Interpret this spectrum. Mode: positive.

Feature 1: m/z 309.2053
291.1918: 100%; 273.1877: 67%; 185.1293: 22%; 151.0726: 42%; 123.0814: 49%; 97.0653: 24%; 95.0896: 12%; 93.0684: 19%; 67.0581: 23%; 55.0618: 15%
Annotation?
Tentative composition C18H29O4+. Observed at 22.5 min.

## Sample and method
Source given for the study: vinegar
Acquired on: Agilent 5977B,  TripleTOF5600
Sample: material: commercial vinegar
Study: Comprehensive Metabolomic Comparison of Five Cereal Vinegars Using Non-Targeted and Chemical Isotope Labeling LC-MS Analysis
